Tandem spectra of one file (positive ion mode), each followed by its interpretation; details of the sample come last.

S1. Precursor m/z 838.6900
{"mzs": [293.230, 311.221, 493.441, 494.108, 539.435, 649.578, 821.748], "intensities": [4, 7, 100, 2, 12, 13, 28], "label": ["", "C18H31O4+", "C35H57O+", "", "C35H57NO3+•", "C41H77O5+ (loss of C12H15NO)", ""]}
Annotation: Likely formula C53H88O6 ([M+NH4]+, ion C53H92NO6+). A better scan would help confirm this. Confidence 0.92. Eluted at 1544 s.

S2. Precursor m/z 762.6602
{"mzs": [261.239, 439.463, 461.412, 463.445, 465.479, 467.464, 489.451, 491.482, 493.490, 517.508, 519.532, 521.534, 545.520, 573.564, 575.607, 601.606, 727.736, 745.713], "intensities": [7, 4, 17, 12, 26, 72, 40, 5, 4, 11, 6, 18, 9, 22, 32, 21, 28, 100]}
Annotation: Composition C47H88NO6+; not identified further. A better scan would help confirm this. Eluted at 1546 s.

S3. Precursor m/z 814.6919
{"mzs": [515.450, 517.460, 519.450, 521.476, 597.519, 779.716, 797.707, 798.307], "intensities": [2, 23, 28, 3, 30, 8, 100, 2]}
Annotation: Ion formula probably C51H92NO6+. A better scan would help confirm this. Some main peaks are unassigned, so the spectrum may be mixed. Eluted at 1549 s.

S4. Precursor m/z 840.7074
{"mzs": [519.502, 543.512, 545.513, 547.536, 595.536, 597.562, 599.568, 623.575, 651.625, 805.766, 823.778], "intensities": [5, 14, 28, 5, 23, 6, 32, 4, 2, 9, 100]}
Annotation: Composition C53H94NO6+; not identified further. A better scan would help confirm this. Some main peaks are unassigned, so the spectrum may be mixed. Eluted at 1555 s.

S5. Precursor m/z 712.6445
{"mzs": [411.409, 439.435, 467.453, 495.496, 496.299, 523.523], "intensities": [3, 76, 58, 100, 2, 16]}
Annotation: Ion formula probably C43H86NO6+. A better scan would help confirm this. Eluted at 1557 s.

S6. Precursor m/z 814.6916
{"mzs": [269.241, 287.268, 493.465, 494.067, 515.461, 601.593, 625.577, 779.748, 797.744], "intensities": [3, 7, 100, 3, 14, 2, 15, 4, 63], "label": ["", "", "C35H59N+•", "", "", "", "C39H77O5+ (loss of C12H15NO)", "", ""]}
Annotation: Ion formula probably C51H92NO6+. A better scan would help confirm this. Confidence 0.71. Eluted at 1559 s.

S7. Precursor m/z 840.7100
{"mzs": [257.274, 269.266, 287.246, 519.502, 521.472, 541.494, 543.488, 599.516, 601.554, 623.569, 805.746, 823.768], "intensities": [3, 3, 5, 100, 4, 2, 15, 3, 3, 21, 6, 76], "label": ["", "", "", "", "C37H61O+", "", "", "", "", "", "", ""]}
Annotation: Ion formula probably C53H94NO6+. A better scan would help confirm this. Confidence 0.75. Eluted at 1563 s.

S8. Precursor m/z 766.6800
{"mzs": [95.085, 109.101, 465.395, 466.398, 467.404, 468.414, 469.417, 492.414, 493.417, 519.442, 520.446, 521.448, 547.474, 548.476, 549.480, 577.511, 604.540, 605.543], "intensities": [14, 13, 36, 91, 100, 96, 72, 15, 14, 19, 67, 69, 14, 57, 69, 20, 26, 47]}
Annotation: Ion formula probably C47H90NO6+. What was isolated is the M+2 isotope of that ion. Eluted at 1563 s.

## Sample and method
Source: Homo sapiens
Instrument: LTQ Velos ETD
Material: blood plasma
Clinical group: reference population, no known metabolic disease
Method: LC-MS/MS lipidomics positive mode
Data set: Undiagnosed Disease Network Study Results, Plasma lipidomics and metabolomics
